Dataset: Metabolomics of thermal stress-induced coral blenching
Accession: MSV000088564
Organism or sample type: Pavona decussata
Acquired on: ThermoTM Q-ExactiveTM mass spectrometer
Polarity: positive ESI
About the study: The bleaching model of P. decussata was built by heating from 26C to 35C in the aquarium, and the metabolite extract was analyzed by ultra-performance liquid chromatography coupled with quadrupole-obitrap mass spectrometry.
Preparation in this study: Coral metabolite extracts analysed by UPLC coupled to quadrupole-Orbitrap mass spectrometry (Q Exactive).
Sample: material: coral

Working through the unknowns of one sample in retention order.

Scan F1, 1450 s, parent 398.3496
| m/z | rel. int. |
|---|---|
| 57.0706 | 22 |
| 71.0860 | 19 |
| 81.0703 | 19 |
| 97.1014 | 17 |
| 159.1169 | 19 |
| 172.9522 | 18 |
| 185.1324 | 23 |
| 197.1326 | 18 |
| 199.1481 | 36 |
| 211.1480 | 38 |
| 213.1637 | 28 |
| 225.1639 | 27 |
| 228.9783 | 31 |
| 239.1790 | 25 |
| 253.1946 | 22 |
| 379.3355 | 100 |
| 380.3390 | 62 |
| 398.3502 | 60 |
The ion is C28H45O+. Likely class: Steroids and steroid derivatives. The selected precursor is its M+1 isotope peak.

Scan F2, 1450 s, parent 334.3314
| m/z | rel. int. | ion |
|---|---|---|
| 57.0341 | 51 | C3H5O+ |
| 57.0705 | 32 | C4H9+ |
| 67.0548 | 29 | C5H7+ |
| 71.0860 | 37 | C5H11+ |
| 75.0445 | 74 | C3H7O2+ |
| 81.0703 | 58 | C6H9+ |
| 83.0859 | 14 | C6H11+ |
| 85.1016 | 28 | C6H13+ |
| 93.0550 | 100 | C3H9O3+ |
| 95.0859 | 65 | C7H11+ |
| 107.0857 | 13 | C8H11+ |
| 109.1014 | 49 | C8H13+ |
| 121.1013 | 21 | C9H13+ |
| 123.1170 | 35 | C9H15+ |
| 135.1169 | 20 | C10H15+ |
| 137.1323 | 14 | C10H17+ |
| 149.1327 | 14 | C11H17+ |
| 317.2829 | 72 |  |
A weak lead: MG O-16:0, C19H40O3, [M+NH4]+.

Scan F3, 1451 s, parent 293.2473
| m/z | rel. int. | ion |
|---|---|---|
| 67.0548 | 50 | C5H7+ |
| 81.0703 | 98 | C6H9+ |
| 93.0702 | 22 | C7H9+ |
| 95.0859 | 100 | C7H11+ |
| 107.0857 | 18 | C8H11+ |
| 109.1015 | 49 | C8H13+ |
| 121.1014 | 35 | C9H13+ |
| 123.1172 | 26 | C9H15+ |
| 135.1167 | 30 | C10H15+ |
| 137.1326 | 19 | C10H17+ |
| 151.1485 | 16 | C11H19+ |
| 163.1116 | 22 | C11H15O+ |
| 177.1274 | 23 | C12H17O+ |
| 177.1642 | 19 | C13H21+ |
| 219.2109 | 20 | C16H27+ (loss of C3H6O2) |
| 243.2108 | 50 | C18H27+ (loss of CH6O2) |
| 261.2216 | 55 | C18H29O+ (loss of CH4O) |
| 293.2476 | 97 | C19H33O2+ precursor |
A weak lead: FA 18:3 methyl ester, C19H32O2, [M+H]+.

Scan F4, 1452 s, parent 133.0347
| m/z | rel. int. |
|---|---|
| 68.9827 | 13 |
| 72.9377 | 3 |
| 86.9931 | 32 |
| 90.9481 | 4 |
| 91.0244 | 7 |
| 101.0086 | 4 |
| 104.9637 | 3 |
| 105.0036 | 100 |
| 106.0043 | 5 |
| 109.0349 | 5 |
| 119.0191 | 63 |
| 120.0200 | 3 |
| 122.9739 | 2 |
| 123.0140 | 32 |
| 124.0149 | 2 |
Likely magnesium adduct ion: MgC3H9O4+.

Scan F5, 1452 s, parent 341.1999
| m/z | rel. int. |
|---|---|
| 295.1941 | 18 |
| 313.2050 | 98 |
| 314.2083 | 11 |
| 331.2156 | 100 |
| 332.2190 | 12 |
Mass differences fit CO to 313.2050, CH2O2 to 295.1941.

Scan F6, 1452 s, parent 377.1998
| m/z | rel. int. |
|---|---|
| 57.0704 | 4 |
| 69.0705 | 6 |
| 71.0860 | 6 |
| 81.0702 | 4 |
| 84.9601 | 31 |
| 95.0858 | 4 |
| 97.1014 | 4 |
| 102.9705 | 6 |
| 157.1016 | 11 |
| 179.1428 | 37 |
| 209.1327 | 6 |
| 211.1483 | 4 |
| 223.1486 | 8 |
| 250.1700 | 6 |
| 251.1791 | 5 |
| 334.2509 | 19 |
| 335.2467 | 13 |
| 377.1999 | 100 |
Small ions: 157.1016 C12H13+, 97.1014 C7H13+, 95.0858 C7H11+, 81.0702 C6H9+, 71.0860 C5H11+, 69.0705 C5H9+, 57.0704 C4H9+.

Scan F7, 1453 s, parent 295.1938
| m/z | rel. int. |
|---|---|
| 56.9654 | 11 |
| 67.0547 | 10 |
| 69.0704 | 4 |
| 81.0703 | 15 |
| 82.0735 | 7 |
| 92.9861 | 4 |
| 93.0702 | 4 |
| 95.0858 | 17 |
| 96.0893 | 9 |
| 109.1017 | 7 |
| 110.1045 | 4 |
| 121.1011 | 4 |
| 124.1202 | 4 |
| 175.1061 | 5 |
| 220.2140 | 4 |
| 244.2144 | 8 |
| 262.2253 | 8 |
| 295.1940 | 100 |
Small ions: 121.1011 C9H13+, 109.1017 C8H13+, 95.0858 C7H11+, 93.0702 C7H9+, 81.0703 C6H9+, 69.0704 C5H9+, 67.0547 C5H7+.

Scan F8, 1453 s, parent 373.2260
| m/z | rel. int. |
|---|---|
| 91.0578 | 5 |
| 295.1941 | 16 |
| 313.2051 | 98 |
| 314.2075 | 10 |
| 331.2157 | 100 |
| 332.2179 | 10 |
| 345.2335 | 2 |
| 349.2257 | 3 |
Mass differences fit C2H2O to 331.2157, C2H4O2 to 313.2051.
